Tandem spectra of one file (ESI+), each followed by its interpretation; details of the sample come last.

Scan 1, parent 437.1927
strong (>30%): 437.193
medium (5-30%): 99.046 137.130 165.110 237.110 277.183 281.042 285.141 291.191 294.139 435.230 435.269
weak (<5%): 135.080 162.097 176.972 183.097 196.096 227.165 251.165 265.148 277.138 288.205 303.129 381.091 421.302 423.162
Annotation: Tentative composition C24H30NaO6+. This ion alone may not settle the call. RT = 5.3 min

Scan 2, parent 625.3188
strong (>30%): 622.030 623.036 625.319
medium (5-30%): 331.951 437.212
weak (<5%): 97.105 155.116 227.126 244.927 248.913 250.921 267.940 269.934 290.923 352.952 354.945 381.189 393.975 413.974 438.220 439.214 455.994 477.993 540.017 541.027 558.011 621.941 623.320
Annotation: Tentative composition C30H50NaO12+. This scan alone may not settle the call. Much of the strong signal is not assigned to this ion. RT = 5.3 min

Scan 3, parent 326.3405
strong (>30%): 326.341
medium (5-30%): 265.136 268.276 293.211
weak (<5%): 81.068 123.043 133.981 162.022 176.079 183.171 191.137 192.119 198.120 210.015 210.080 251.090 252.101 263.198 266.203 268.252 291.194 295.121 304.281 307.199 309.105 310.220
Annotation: Tentative composition C21H44NO+. This scan alone may not settle the call. RT = 5.4 min

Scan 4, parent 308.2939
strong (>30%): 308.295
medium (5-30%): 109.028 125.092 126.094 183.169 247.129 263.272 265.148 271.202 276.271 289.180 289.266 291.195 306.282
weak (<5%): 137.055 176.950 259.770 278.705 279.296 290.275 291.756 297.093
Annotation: Tentative composition C20H38NO+. Possibly formed in the source. RT = 5.4 min

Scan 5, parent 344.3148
strong (>30%): 308.294 [C20H38NO+ loss of 2 H2O]
medium (5-30%): 278.285 [C19H36N+ loss of CH6O3] 279.285 290.276 306.274 309.297 326.304 [C20H40NO2+ loss of H2O] 327.304 344.313 [precursor]
weak (<5%): 86.065 95.086 225.222 [C15H29O+ loss of C5H13NO2] 242.245 263.275 288.271 291.259 307.280 309.245 310.296
Annotation: Likely formula C20H41NO3 ([M+H]+, ion C20H42NO3+). This scan alone may not settle the call. RT = 5.4 min

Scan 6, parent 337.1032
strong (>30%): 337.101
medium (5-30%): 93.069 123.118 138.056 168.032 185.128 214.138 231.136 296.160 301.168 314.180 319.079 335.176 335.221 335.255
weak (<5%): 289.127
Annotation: Tentative composition C18H18NaO5+. This ion alone may not settle the call. RT = 5.5 min

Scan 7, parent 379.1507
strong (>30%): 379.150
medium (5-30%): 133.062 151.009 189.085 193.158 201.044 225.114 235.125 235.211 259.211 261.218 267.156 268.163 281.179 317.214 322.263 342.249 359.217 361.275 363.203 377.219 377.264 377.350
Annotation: Tentative composition C21H24NaO5+. This ion alone may not settle the call. Much of the strong signal is not assigned to this ion. RT = 5.5 min

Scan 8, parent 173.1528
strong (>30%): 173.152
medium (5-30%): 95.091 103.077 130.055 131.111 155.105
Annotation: Tentative composition C10H21O2+. RT = 5.5 min

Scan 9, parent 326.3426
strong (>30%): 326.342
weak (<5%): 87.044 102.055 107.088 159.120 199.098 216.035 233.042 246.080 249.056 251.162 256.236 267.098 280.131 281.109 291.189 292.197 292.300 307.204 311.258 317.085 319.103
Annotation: Tentative composition C21H44NO+. This scan alone may not settle the call. RT = 5.6 min

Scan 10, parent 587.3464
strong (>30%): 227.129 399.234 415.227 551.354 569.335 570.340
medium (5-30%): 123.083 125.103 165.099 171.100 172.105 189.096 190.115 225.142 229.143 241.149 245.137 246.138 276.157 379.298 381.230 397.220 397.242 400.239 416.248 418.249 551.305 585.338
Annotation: Tentative composition C30H51O11+. This scan alone may not settle the call. RT = 5.6 min

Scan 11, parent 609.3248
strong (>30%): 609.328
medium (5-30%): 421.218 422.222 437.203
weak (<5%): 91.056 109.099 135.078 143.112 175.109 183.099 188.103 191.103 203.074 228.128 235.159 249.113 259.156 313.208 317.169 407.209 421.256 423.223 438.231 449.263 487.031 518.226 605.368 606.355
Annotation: Tentative composition C30H50NaO11+. This ion alone may not settle the call. RT = 5.6 min

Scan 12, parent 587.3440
strong (>30%): 227.131 [C15H17NO+•] 399.236 415.232 [C22H31N4O4+ loss of C9H16O3] 569.333 [C31H45N4O6+ loss of H2O]
medium (5-30%): 83.049 [C5H7O+] 89.061 91.056 93.070 [C7H9+] 99.046 109.103 125.097 [C8H13O+] 171.103 [C12H13N+•] 189.114 [C10H13N4+] 245.141 [C15H19NO2+•] 249.123 [C13H17N2O3+] 259.172 287.129 342.191 [C17H28NO6+] 344.211 361.230 [C17H33N2O6+] 369.232 [C14H33N4O7+] 370.236 381.229 397.227 [C24H31NO4+•] 415.272 416.236 501.294 [C28H41N2O6+ loss of C3H6N2O] 551.321 [C31H43N4O5+ loss of 2 H2O]
Annotation: Tentative composition C31H47N4O7+. RT = 5.7 min

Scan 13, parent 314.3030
strong (>30%): 296.293 [C19H38NO+ loss of H2O]
medium (5-30%): 91.057 266.280 297.296 314.301
weak (<5%): 108.090 109.102 127.089 141.088 155.106 178.127 183.093 187.114 225.218 226.222 237.185 269.187 278.289 279.260 279.277 295.230 296.218 297.197 298.296
Annotation: Composition C19H40NO2+; not identified further. This scan alone may not settle the call. RT = 5.7 min

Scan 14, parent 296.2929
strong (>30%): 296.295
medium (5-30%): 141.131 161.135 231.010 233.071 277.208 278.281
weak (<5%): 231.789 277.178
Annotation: Tentative composition C19H38NO+. This scan alone may not settle the call. RT = 5.7 min

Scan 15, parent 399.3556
strong (>30%): 296.293 [C19H38NO+ loss of C4H9NO2]
medium (5-30%): 297.299 399.357 [precursor]
Annotation: [M+H]+ of C23H46N2O3; a weak lead is pendecamaine, CCCCCCCCCCCCCCCC(=O)NCCC[N+](C)(C)CC(=O)[O-] or something close to it. RT = 5.8 min.
Possible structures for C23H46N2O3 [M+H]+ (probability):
pendecamaine, CCCCCCCCCCCCCCCC(=O)NCCC[N+](C)(C)CC(=O)[O-], p=0.67
something else, p=0.33

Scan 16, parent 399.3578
strong (>30%): 296.293 [C19H38NO+ loss of C4H9NO2]
medium (5-30%): 297.299 399.355 [precursor]
weak (<5%): 298.296
Annotation: [M+H]+ of C23H46N2O3; probably pendecamaine, CCCCCCCCCCCCCCCC(=O)NCCC[N+](C)(C)CC(=O)[O-] or a near isomer. Class: Carboxylic acids and derivatives. RT = 5.9 min.
Possible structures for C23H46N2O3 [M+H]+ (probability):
pendecamaine, CCCCCCCCCCCCCCCC(=O)NCCC[N+](C)(C)CC(=O)[O-], p=0.80
something else, p=0.20

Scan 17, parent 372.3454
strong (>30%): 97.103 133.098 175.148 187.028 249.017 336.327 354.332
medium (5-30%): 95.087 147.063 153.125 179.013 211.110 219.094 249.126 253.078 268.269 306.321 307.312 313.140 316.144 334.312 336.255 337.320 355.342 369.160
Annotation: Tentative composition C22H46NO3+. Much of the strong signal is not assigned to this ion. RT = 5.9 min

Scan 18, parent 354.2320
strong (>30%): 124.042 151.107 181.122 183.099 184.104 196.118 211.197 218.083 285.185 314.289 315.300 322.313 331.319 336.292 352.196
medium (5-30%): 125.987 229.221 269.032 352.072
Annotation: Composition C16H36NO5S+; not identified further. This ion alone may not settle the call. RT = 6.0 min

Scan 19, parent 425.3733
strong (>30%): 322.309 [C21H40NO+ loss of C4H9NO2]
medium (5-30%): 227.200 [C14H27O2+ loss of C11H22N2O] 323.311 425.373 [precursor]
weak (<5%): 141.097 176.118 184.146 199.068 205.126 217.197 232.185 291.194 303.230 344.278 383.159 387.244 406.269 407.305 408.302
Annotation: [M+H]+ of C25H48N2O3; a weak lead is CCCCCCCCC=CCCCCCCCC(=O)NCCC[N+](C)(C)CC(=O)[O-] or something close to it. This scan alone may not settle the call. RT = 6.0 min.
Possible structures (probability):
CCCCCCCCC=CCCCCCCCC(=O)NCCC[N+](C)(C)CC(=O)[O-] as [M+H]+, p=0.52
CCCCCCCCC=CCCCCCCCC(=O)NCCC[N+](C)(C)CC(=O)O as [M]+, p=0.07
something else, p=0.41

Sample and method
Organism or sample type: Homo sapiens
Mass spectrometer: maXis
Preparation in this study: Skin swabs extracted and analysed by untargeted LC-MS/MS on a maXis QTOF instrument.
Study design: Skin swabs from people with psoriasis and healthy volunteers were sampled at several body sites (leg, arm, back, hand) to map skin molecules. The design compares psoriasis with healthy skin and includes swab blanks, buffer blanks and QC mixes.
Material: skin swab
Clinical group: healthy
Dataset: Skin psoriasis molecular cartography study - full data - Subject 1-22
